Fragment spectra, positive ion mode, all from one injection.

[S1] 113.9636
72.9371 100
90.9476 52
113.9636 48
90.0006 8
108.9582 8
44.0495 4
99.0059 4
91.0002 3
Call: Likely iron adduct ion: FeC2H4NO+. Retention time: 1.3 min. CE 30.

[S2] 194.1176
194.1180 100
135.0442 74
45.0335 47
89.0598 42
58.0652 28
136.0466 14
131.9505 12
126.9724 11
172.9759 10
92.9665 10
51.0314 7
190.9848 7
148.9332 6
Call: Precursor loses C3H9N to 135.0442. By mass alone: 89.0598 C4H9O2+, 58.0652 C3H8N+, 45.0335 C2H5O+. Retention time: 1.3 min. CE 30.

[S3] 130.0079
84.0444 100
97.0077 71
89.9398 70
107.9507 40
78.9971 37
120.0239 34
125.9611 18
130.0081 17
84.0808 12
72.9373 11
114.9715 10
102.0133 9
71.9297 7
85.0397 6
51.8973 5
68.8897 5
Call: No annotation. The spectrum may be mixed. Retention time: 1.3 min. CE 30.

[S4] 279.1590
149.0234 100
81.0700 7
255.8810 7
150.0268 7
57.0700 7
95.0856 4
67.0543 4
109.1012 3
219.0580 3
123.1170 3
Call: Tentatively Dibutyl phthalate, CCCCOC(=O)c1ccccc1C(=O)OCCCC or a related isomer (C16H22O4, [M+H]+). Retention time: 1.3 min. CE 30.
Structure candidates for C16H22O4 [M+H]+, most likely first: 0.66 Dibutyl phthalate, CCCCOC(=O)c1ccccc1C(=O)OCCCC; 0.08 Diisobutyl phthalate, CC(C)COC(=O)c1ccccc1C(=O)OCC(C)C; 0.26 something else
Fragment ions: 57.0700 C4H9+; 81.0700 C6H9+ loss of C10H14O4; 149.0234 C8H5O3+ loss of C8H18O

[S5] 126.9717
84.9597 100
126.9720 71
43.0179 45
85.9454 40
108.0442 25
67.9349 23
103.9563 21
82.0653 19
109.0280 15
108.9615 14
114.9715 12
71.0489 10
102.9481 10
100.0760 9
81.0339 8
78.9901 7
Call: Reads as inorganic or metal-containing ion. Retention time: 1.3 min. CE 30.

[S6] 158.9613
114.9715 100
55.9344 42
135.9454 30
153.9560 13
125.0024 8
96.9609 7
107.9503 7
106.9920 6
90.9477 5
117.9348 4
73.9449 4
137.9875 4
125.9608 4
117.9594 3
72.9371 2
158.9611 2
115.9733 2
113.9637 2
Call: Reads as inorganic or metal-containing ion. Retention time: 1.3 min. CE 30.

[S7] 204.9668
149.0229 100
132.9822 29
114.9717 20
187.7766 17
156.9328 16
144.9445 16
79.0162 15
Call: Reads as inorganic or metal-containing ion. A better scan would help confirm this. The spectrum may be mixed. Retention time: 1.3 min. CE 30.

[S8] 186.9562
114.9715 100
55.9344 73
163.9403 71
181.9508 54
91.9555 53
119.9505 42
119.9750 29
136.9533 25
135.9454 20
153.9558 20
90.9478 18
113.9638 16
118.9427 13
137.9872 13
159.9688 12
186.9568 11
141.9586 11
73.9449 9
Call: Reads as inorganic or metal-containing ion. Retention time: 1.3 min. CE 30.

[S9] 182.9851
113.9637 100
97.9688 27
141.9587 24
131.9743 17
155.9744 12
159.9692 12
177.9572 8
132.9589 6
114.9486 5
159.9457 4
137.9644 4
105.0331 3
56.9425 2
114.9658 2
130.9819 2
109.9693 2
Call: Reads as inorganic or metal-containing ion. Retention time: 1.3 min. CE 30.

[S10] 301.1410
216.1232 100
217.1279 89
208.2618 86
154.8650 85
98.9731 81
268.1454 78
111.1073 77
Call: Ion formula C16H22NaO4+; adduct and structure open. This ion alone may not settle the call. Some main peaks are unassigned, so the spectrum may be mixed. Retention time: 1.3 min. CE 30.

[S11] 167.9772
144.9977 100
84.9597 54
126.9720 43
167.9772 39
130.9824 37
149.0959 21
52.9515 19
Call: Reads as inorganic or metal-containing ion. The spectrum may be mixed. Retention time: 1.3 min. CE 30.

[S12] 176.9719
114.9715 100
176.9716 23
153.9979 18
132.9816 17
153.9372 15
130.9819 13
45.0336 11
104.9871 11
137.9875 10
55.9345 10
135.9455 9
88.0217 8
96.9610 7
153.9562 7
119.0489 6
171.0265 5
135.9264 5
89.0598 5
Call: Reads as inorganic or metal-containing ion. Retention time: 1.3 min. CE 30.

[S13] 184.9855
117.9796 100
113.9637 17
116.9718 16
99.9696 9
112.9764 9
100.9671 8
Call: Reads as inorganic or metal-containing ion. Retention time: 1.3 min. CE 30.

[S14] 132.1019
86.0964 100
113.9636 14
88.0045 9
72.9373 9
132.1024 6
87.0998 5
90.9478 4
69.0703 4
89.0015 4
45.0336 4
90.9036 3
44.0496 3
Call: Tentatively Isoleucine, CCC(C)C(N)C(=O)O or a related isomer (C6H13NO2, [M+H]+). The spectrum may be mixed. Retention time: 1.3 min. CE 30.
Structure candidates for C6H13NO2 [M+H]+, most likely first: 0.60 Isoleucine, CCC(C)C(N)C(=O)O; 0.06 Leucine, CC(C)CC(N)C(=O)O; 0.34 something else
Fragment ions: 69.0703 C5H9+ loss of CH5NO2; 86.0964 C5H12N+ loss of CH2O2; 132.1024 precursor

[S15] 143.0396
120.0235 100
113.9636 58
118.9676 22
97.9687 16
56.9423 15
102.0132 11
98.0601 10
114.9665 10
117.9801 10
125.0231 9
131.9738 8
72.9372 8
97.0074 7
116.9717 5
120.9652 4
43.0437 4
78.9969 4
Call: By mass alone: 98.0601 C5H8NO+. The spectrum may be mixed. Retention time: 1.3 min. CE 30.

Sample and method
Instrument: Thermo Orbitrap Exploris 120
Study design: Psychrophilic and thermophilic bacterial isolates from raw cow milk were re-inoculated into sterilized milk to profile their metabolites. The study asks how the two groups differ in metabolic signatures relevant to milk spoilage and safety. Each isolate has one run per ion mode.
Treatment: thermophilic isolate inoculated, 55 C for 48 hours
Group: thermophile
Method: positive ion mode
Strain: isolate ER1
Material: sterilized milk culture
Project: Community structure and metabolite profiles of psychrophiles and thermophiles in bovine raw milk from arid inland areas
